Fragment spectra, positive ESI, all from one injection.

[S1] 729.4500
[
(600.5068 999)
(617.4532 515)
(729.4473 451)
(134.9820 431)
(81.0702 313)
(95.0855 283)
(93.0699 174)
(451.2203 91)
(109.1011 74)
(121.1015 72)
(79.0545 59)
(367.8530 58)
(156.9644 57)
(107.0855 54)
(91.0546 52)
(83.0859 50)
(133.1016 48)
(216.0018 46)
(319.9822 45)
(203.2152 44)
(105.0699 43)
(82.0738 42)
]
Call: Fragments with one fitting formula: 121.1015 C9H13+, 109.1011 C8H13+, 107.0855 C8H11+, 95.0855 C7H11+, 93.0699 C7H9+, 91.0546 C7H7+, 83.0859 C6H11+, 81.0702 C6H9+, 79.0545 C6H7+. Formula: undetermined. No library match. It comes off at 7.3 min.

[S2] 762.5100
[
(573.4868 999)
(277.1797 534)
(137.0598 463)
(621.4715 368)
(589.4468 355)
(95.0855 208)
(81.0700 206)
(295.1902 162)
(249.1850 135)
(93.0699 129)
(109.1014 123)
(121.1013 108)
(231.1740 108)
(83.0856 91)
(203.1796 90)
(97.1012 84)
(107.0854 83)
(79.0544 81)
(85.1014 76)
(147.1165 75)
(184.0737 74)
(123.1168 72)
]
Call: Fragments with one fitting formula: 147.1165 C11H15+, 123.1168 C9H15+, 121.1013 C9H13+, 109.1014 C8H13+, 107.0854 C8H11+, 97.1012 C7H13+, 95.0855 C7H11+, 93.0699 C7H9+, 85.1014 C6H13+, 83.0856 C6H11+, 81.0700 C6H9+, 79.0544 C6H7+. Formula: undetermined. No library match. It comes off at 5.3 min.

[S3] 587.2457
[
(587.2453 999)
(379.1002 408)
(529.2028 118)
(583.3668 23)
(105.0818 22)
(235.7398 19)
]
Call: Best ion formula, uncertain: C29H40NaO11+. It comes off at 3.1 min.
Peak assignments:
  379.1002 C16H20NaO9+
  529.2028 C26H34NaO10+ (C3H6O lost)
  587.2453 C29H40NaO11+ precursor

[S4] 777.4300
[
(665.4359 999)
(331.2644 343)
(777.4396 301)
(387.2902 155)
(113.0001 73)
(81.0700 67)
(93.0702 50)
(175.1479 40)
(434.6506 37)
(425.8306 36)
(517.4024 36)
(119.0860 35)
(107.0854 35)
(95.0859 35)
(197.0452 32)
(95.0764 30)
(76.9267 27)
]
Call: Fragments with one fitting formula: 93.0702 C7H9+, 81.0700 C6H9+. Formula: undetermined. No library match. It comes off at 6.9 min.

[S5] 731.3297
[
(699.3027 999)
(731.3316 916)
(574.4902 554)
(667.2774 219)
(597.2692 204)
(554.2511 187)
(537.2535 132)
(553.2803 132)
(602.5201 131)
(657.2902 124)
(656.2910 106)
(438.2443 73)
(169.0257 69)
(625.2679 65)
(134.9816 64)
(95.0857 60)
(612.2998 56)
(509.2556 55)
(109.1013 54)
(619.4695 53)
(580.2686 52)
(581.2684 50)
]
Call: Precursor loses CH4O to 699.3027. Fragments with one fitting formula: 109.1013 C8H13+, 95.0857 C7H11+. Formula: undetermined. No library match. It comes off at 5.7 min.

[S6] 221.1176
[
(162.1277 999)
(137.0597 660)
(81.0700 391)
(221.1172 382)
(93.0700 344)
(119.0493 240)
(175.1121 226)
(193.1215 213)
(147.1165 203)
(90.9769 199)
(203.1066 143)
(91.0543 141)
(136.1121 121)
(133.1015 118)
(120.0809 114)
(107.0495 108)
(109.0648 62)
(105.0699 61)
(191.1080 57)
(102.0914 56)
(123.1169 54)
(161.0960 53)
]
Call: Precursor loses H2O to 203.1066, CO to 193.1215, CH2O2 to 175.1121, C2H2O3 to 147.1165. Fragments with one fitting formula: 147.1165 C11H15+, 133.1015 C10H13+, 123.1169 C9H15+, 109.0648 C7H9O+, 107.0495 C7H7O+, 105.0699 C8H9+, 102.0914 C5H12NO+, 93.0700 C7H9+, 91.0543 C7H7+, 81.0700 C6H9+. Formula: undetermined. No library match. It comes off at 1.6 min.

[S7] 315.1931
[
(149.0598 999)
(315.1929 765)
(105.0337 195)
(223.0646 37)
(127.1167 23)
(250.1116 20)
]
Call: Likely formula C18H28O3 ([M+Na]+, ion C18H28NaO3+). Another ion of the same compound would help confirm this. It comes off at 5.0 min.
Peak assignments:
  105.0337 C7H5O+
  149.0598 C9H9O2+
  315.1929 C18H28NaO3+ precursor

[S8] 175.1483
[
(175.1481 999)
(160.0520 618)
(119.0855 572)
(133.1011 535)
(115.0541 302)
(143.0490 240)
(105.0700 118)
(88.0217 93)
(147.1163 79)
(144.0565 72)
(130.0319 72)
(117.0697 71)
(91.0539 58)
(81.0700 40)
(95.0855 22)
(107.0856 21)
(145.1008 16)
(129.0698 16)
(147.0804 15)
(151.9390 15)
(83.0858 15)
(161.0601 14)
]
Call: Composition C13H19+; not identified further. It comes off at 1.9 min.

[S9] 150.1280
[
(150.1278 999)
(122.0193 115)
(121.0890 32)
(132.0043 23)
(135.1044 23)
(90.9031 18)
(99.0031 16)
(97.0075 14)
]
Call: Composition C10H16N+; not identified further. It comes off at 8.8 min.

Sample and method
Organism: Cucumis melo
MS platform: q-exactive
Sample metadata: treatment: seed bacterization with Bacillus subtilis 3610; material: leaf; time: 45 days plant
Data set: Bacterized plants 2 - control and 3610
